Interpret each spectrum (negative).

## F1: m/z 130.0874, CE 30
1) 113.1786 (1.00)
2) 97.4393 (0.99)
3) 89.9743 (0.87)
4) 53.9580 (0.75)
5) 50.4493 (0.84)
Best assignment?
Ion formula C6H12NO2-; adduct and structure open. This scan alone may not settle the call. Some main peaks are unassigned, so the spectrum may be mixed. Retention 1.7 min.

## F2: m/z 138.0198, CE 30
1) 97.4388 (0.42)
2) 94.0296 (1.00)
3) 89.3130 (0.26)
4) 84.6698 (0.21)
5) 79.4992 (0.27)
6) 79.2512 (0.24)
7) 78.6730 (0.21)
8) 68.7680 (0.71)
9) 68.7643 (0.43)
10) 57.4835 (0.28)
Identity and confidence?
Ion formula C6H4NO3-; adduct and structure open. This scan alone may not settle the call. Some main peaks are unassigned, so the spectrum may be mixed. Retention 1.7 min.

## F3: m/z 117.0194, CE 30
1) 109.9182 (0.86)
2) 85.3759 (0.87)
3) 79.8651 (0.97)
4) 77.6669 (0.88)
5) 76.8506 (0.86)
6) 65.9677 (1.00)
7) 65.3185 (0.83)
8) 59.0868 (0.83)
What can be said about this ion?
Ion formula C4H5O4-; adduct and structure open. Some main peaks are unassigned, so the spectrum may be mixed. Retention 1.7 min.

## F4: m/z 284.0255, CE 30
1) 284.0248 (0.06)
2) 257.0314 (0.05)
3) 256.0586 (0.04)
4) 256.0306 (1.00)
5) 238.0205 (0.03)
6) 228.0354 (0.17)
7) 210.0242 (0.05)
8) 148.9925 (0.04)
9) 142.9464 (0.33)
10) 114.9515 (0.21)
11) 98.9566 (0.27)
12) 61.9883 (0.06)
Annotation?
Precursor loses CO to 256.0306. Ranked ion formulas (unconfirmed): C8H11FNO7S- (score 0.86, explains 56%); C13H12Cl2NO2- (score 0.13, explains 50%). Under C8H11FNO7S-: peaks explained: 256.0306 C7H11FNO6S-, 228.0354 C6H11FNO5S-, 210.0242 C6H9FNO4S-, 142.9464 CFO5S-, 98.9566 FO3S-. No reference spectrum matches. Retention 1.6 min.

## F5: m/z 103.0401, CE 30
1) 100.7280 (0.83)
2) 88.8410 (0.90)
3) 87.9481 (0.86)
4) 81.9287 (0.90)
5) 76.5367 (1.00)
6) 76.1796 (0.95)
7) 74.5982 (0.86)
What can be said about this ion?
Best ion formula, uncertain: C4H7O3-. This scan alone may not settle the call. Some main peaks are unassigned, so the spectrum may be mixed. Retention 1.7 min.

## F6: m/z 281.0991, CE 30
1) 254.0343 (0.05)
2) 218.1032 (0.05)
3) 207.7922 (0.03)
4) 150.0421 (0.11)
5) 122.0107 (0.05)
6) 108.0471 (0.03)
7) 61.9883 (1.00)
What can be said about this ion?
Ranked ion formulas (unconfirmed): C9H17N2O8- (score 0.39, explains 43%). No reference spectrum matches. Retention 1.6 min.

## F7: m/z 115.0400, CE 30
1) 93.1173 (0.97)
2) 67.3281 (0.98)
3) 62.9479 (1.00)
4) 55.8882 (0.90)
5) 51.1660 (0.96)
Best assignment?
Ion formula C5H7O3-; adduct and structure open. This scan alone may not settle the call. Some main peaks are unassigned, so the spectrum may be mixed. Retention 1.7 min.

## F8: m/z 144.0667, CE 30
1) 144.0663 (0.80) C6H10NO3- (precursor)
2) 102.0558 (1.00) C4H8NO2- loss of C2H2O
3) 100.0767 (0.90) C5H10NO- loss of CO2
Which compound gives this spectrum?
Likely formula C6H11NO3 ([M-H]-, ion C6H10NO3-). This scan alone may not settle the call. Confidence 0.87. Retention 1.7 min.
Chance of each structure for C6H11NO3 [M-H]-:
4-acetamidobutanoate, CC(=O)NCCCC(=O)O (43%)
2-acetamidobutanoic acid, CCC(NC(C)=O)C(=O)O (18%)
2-[ethyl(2-oxoethyl)amino]acetic acid, CCN(CC=O)CC(=O)O (3%)
something else (36%)

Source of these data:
Mass spectrometer: Thermo Scientific Q Exactive Plus
